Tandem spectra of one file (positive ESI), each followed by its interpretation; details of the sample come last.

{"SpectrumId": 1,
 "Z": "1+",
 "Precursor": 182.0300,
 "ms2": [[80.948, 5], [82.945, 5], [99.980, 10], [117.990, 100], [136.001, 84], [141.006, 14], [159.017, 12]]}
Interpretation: Tentative formulas, best first: C5H12NO2S2+, score 0.31. Eluted at 37 s.

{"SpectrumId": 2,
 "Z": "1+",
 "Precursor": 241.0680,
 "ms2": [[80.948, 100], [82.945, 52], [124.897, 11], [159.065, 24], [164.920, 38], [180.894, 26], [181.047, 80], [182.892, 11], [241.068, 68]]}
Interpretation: The ion is C9H14NaO6+. Much of the strong signal is not assigned to this ion. Eluted at 37 s.

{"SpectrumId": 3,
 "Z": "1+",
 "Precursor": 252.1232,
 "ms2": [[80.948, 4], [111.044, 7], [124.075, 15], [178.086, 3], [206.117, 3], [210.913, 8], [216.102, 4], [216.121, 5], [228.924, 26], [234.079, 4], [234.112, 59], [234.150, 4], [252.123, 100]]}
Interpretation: Best ion formula, uncertain: C13H18NO4+. A better scan would help confirm this. Eluted at 40 s.
Peaks: 252.123 = C13H18NO4+ precursor; 234.112 = C13H16NO3+ (H2O lost); 216.102 = C13H14NO2+ (2 H2O lost); 206.117 = C12H16NO2+ (CH2O2 lost); 178.086 = C10H12NO2+ (C3H6O2 lost); 124.075 = C7H10NO+; 111.044 = C6H7O2+

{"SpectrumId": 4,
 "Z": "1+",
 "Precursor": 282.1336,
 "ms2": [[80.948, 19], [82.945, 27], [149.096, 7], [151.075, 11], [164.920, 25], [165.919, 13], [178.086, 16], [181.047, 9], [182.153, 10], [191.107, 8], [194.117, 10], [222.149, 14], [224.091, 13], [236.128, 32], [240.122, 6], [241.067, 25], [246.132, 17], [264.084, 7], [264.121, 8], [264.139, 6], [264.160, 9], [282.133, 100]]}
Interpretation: Ion C14H20NO5+, likely [M+H]+ of C14H19NO5; structure open. Eluted at 41 s.

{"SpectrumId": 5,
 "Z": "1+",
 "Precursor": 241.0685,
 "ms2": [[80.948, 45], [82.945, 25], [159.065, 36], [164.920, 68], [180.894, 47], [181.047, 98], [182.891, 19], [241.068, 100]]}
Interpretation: Likely triacetin, CC(=O)OCC(COC(C)=O)OC(C)=O (C9H14O6, [M+Na]+). Eluted at 43 s.

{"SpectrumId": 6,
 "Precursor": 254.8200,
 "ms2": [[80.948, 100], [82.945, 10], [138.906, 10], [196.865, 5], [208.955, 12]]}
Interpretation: Reads as inorganic or metal-containing ion. Eluted at 45 s.

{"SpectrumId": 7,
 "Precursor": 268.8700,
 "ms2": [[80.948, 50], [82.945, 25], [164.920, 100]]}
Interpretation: Reads as inorganic or metal-containing ion. Eluted at 46 s.

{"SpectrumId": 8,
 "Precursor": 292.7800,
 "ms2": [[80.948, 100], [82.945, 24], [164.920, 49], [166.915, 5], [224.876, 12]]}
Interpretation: Reads as inorganic or metal-containing ion. Eluted at 47 s.

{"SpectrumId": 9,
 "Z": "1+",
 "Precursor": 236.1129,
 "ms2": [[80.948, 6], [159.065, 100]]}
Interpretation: Likely triacetin, CC(=O)OCC(COC(C)=O)OC(C)=O (C9H14O6, [M+NH4]+). Eluted at 48 s.
Candidates for C9H14O6 [M+NH4]+, with the chance of each: 0.80 triacetin, CC(=O)OCC(COC(C)=O)OC(C)=O; 0.04 1,1-diacetyloxypropan-2-yl acetate, CC(=O)OC(C)C(OC(C)=O)OC(C)=O; 0.16 other
Peaks: 159.065 = C7H11O4+ (C2H7NO2 lost)

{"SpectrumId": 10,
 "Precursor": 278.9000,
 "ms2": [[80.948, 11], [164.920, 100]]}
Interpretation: Reads as inorganic or metal-containing ion. Eluted at 48 s.

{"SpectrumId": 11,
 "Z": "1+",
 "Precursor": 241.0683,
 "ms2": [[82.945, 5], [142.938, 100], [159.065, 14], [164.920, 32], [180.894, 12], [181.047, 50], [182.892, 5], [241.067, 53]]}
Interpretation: The ion is C9H14NaO6+. A better scan would help confirm this. Eluted at 49 s.

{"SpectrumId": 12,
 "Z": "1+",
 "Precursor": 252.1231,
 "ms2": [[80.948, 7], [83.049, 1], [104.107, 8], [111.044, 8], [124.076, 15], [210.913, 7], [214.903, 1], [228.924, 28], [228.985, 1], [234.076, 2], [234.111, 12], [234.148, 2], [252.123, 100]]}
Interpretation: Best ion formula, uncertain: C13H18NO4+. Eluted at 50 s.
Peaks: 252.123 = C13H18NO4+ precursor; 234.111 = C13H16NO3+ (H2O lost); 124.076 = C7H10NO+; 111.044 = C6H7O2+; 104.107 = C5H14NO+; 83.049 = C5H7O+

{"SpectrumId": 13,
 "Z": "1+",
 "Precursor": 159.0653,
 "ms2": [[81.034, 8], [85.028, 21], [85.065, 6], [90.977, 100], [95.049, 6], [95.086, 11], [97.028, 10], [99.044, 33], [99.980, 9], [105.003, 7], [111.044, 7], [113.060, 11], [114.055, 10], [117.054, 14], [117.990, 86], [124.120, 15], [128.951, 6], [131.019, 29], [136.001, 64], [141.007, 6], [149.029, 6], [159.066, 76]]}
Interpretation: The ion is C7H11O4+. A better scan would help confirm this. Eluted at 50 s.

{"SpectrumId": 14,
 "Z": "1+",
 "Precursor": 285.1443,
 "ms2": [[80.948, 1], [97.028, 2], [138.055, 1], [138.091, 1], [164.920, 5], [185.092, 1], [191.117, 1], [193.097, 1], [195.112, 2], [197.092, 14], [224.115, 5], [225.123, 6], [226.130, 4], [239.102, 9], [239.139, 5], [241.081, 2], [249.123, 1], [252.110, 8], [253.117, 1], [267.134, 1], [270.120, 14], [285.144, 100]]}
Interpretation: Likely Palythene, CC=CNC1=C(OC)C(=NCC(=O)O)CC(O)(CO)C1 (C13H20N2O5, [M+H]+). Eluted at 53 s.
Candidates for C13H20N2O5 [M+H]+, with the chance of each: 0.75 Palythene, CC=CNC1=C(OC)C(=NCC(=O)O)CC(O)(CO)C1; 0.25 other
Peaks: 285.144 = C13H21N2O5+ precursor; 270.120 = C12H18N2O5+•; 267.134 = C13H19N2O4+ (H2O lost); 253.117 = C12H17N2O4+ (CH4O lost); 252.110 = C12H16N2O4+•; 249.123 = C13H17N2O3+ (2 H2O lost); 241.081 = C10H13N2O5+ (C3H8 lost); 239.139 = C12H19N2O3+ (CH2O2 lost); 239.102 = C11H15N2O4+ (C2H6O lost); 226.130 = C11H18N2O3+•; 225.123 = C11H17N2O3+ (C2H4O2 lost); 224.115 = C11H16N2O3+•; 197.092 = C9H13N2O3+ (C4H8O2 lost); 195.112 = C10H15N2O2+ (C3H6O3 lost); 193.097 = C10H13N2O2+ (C3H8O3 lost); 191.117 = C11H15N2O+ (C2H6O4 lost); 185.092 = C8H13N2O3+; 138.091 = C8H12NO+; 138.055 = C7H8NO2+; 97.028 = C5H5O2+

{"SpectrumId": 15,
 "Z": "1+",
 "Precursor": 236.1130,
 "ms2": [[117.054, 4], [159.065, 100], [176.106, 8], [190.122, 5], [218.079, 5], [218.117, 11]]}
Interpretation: Likely triacetin, CC(=O)OCC(COC(C)=O)OC(C)=O (C9H14O6, [M+NH4]+). Eluted at 54 s.
Candidates for C9H14O6 [M+NH4]+, with the chance of each: 0.80 triacetin, CC(=O)OCC(COC(C)=O)OC(C)=O; 0.04 1,1-diacetyloxypropan-2-yl acetate, CC(=O)OC(C)C(OC(C)=O)OC(C)=O; 0.16 other
Peaks: 159.065 = C7H11O4+ (C2H7NO2 lost); 117.054 = C5H9O3+
